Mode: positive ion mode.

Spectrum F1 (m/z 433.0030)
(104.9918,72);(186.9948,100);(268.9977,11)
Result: Probably not a sample metabolite as such: salt cluster ion, C10H15O10Na6+. Elutes at 2.7 min.

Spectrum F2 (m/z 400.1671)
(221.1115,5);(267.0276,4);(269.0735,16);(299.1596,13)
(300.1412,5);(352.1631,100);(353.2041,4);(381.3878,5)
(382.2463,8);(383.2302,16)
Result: Tentative composition C21H26N3O3S+. Elutes at 3.0 min.

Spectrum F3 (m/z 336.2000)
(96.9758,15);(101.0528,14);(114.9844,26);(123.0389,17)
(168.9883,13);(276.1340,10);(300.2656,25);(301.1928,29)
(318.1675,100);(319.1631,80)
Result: Tentative composition C15H30NO7+. This ion alone may not settle the call. Elutes at 1.2 min.

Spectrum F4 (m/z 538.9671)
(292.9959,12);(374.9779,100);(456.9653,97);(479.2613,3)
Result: Likely inorganic or metal-containing ion. A better scan would help confirm this. Elutes at 2.8 min.

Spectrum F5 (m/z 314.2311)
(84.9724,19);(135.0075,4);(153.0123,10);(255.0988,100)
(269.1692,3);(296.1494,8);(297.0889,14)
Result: Ion formula C17H32NO4+; adduct and structure open. A better scan would help confirm this. Much of the strong signal is not assigned to this ion. Elutes at 3.1 min.

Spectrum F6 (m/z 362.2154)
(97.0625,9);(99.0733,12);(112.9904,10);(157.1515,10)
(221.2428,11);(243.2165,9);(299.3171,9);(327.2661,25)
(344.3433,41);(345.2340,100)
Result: Ion formula C17H32NO7+; adduct and structure open. A better scan would help confirm this. Much of the strong signal is not assigned to this ion. Elutes at 2.2 min.

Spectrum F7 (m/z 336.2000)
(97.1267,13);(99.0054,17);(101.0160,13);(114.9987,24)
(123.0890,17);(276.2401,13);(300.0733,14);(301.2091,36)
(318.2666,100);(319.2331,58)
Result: Tentative composition C15H30NO7+. This ion alone may not settle the call. Much of the strong signal is not assigned to this ion. Elutes at 2.1 min.

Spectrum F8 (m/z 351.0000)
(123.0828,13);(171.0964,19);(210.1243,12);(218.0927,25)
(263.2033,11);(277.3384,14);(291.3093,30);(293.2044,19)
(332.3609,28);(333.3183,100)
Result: Probably not a sample metabolite as such: salt cluster ion, C8H12O8Na5+. A better scan would help confirm this. Elutes at 2.9 min.

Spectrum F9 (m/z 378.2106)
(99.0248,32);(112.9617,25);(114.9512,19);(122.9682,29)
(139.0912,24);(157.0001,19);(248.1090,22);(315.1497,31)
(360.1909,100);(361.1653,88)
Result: Tentative composition C17H32NO8+. A better scan would help confirm this. Much of the strong signal is not assigned to this ion. Elutes at 1.3 min.

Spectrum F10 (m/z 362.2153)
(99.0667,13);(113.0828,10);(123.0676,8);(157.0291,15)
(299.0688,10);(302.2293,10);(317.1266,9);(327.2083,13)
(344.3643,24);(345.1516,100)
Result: Ion formula C17H32NO7+; adduct and structure open. A better scan would help confirm this. Much of the strong signal is not assigned to this ion. Elutes at 1.5 min.

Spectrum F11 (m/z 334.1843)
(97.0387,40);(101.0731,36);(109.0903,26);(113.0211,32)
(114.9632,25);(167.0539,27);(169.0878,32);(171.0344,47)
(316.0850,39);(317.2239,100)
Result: Not annotated. Elutes at 0.0 min.

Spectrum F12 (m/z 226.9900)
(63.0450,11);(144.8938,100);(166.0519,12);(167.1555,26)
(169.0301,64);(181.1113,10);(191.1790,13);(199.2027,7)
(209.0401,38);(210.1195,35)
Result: Likely inorganic or metal-containing ion. A better scan would help confirm this. Elutes at 2.9 min.

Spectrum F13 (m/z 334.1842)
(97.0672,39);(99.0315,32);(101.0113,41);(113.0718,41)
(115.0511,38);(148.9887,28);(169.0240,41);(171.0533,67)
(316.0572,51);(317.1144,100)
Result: No annotation. Elutes at 0.5 min.

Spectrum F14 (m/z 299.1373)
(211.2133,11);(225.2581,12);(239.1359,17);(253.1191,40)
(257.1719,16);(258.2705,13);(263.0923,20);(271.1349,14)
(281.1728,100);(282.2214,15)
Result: Tentative composition C17H19N2O3+. A better scan would help confirm this. Much of the strong signal is not assigned to this ion. Elutes at 3.2 min.

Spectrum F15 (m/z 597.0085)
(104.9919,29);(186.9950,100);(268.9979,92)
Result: Probably not a sample metabolite as such: salt cluster ion, C14H21O14Na8+. Elutes at 2.6 min.

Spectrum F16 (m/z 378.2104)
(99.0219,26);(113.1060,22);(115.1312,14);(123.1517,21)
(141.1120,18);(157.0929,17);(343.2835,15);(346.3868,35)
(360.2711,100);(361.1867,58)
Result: Tentative composition C17H32NO8+. A better scan would help confirm this. Much of the strong signal is not assigned to this ion. Elutes at 3.4 min.

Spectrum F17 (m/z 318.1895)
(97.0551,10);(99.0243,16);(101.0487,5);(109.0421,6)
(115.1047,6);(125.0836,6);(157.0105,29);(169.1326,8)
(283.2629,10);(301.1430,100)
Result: Tentative composition C15H28NO6+. A better scan would help confirm this. Much of the strong signal is not assigned to this ion. Elutes at 1.4 min.

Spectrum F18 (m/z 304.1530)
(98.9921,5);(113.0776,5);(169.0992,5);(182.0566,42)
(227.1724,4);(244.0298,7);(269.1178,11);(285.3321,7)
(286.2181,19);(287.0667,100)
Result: Tentative composition C17H22NO4+. Much of the strong signal is not assigned to this ion. Elutes at 3.3 min.

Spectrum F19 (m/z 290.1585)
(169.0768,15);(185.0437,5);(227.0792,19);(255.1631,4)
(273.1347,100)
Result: Ion formula C13H24NO6+; adduct and structure open. A better scan would help confirm this. Elutes at 1.2 min.

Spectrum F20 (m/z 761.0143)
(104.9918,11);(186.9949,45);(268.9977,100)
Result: Probably not a sample metabolite as such: salt cluster ion, C18H27O18Na10+. Elutes at 2.7 min.

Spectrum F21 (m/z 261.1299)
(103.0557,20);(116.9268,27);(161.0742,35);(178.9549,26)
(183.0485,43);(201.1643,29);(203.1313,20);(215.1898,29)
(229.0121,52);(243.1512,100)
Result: Tentative composition C10H22NaO6+. This ion alone may not settle the call. Much of the strong signal is not assigned to this ion. Elutes at 2.6 min.

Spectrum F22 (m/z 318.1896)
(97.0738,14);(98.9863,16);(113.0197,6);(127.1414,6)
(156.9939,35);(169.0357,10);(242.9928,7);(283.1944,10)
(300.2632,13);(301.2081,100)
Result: Ion formula C15H28NO6+; adduct and structure open. A better scan would help confirm this. Much of the strong signal is not assigned to this ion. Elutes at 0.4 min.

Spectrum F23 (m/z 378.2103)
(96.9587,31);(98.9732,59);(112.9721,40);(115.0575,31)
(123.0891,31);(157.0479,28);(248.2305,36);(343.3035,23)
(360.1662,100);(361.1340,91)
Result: Tentative composition C17H32NO8+. A better scan would help confirm this. Much of the strong signal is not assigned to this ion. Elutes at 0.7 min.

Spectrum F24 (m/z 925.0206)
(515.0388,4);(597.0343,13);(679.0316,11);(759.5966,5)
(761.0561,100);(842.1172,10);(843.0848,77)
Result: Probably not a sample metabolite as such: salt cluster ion, C22H33O22Na12+. A better scan would help confirm this. Elutes at 2.7 min.

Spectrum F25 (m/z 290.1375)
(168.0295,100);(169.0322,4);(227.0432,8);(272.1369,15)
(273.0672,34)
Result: Tentative composition C16H20NO4+. Elutes at 2.5 min.
Peak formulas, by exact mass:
168.0295 C7H6NO4+

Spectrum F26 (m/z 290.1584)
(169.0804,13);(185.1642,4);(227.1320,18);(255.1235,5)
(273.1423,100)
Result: Ion formula C13H24NO6+; adduct and structure open. A better scan would help confirm this. Much of the strong signal is not assigned to this ion. Elutes at 1.6 min.

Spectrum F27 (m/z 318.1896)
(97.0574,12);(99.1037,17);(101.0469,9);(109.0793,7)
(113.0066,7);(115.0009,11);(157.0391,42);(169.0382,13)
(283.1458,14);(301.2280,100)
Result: Ion formula C15H28NO6+; adduct and structure open. A better scan would help confirm this. Much of the strong signal is not assigned to this ion. Elutes at 2.0 min.

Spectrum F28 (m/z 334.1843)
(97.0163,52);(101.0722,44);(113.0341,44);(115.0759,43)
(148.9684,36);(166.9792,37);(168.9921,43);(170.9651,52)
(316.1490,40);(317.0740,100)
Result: Small ions: 113.0341 C4H5N2O2+. Elutes at 1.3 min.

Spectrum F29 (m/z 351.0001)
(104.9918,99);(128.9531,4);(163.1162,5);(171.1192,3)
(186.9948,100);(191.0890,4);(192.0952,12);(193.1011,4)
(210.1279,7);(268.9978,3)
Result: Probably not a sample metabolite as such: salt cluster ion, C8H12O8Na5+. Elutes at 2.5 min.

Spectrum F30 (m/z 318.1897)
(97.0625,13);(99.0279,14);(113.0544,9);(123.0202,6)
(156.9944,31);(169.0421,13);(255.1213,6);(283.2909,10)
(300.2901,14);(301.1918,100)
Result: Ion formula C15H28NO6+; adduct and structure open. A better scan would help confirm this. Much of the strong signal is not assigned to this ion. Elutes at 0.8 min.

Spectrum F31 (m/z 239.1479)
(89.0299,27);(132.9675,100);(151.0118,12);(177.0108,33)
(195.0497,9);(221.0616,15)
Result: Ion formula C10H23O6+; adduct and structure open. A better scan would help confirm this. Much of the strong signal is not assigned to this ion. Elutes at 2.5 min.

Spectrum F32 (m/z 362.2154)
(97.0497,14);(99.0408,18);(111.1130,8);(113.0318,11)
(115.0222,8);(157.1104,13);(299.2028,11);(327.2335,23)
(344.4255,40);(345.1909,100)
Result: Ion formula C17H32NO7+; adduct and structure open. A better scan would help confirm this. Elutes at 0.3 min.

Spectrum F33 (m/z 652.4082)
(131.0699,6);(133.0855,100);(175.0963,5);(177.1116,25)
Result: Likely HO-PEG14-OH, OCCOCCOCCOCCOCCOCCOCCOCCOCCOCCOCCOCCOCCOCCO (C28H58O15, [M+NH4]+). Elutes at 2.5 min.
Peak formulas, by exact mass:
177.1116 C8H17O4+ (piece *CCOCCOCCOCCO)
175.0963 C8H15O4+
133.0855 C6H13O3+ (piece *CCOCCOCCO)
131.0699 C6H11O3+
Possible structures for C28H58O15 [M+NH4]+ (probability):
82% HO-PEG14-OH, OCCOCCOCCOCCOCCOCCOCCOCCOCCOCCOCCOCCOCCOCCO
18% something else

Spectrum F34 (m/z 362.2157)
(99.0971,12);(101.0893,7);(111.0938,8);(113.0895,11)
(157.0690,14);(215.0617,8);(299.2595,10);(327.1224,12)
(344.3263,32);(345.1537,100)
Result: Ion formula C17H32NO7+; adduct and structure open. A better scan would help confirm this. Much of the strong signal is not assigned to this ion. Elutes at 0.7 min.

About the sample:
MS platform: LTQ Velos ETD
Run type: pooled QC
Method: LC-MS/MS lipidomics, positive mode
Study: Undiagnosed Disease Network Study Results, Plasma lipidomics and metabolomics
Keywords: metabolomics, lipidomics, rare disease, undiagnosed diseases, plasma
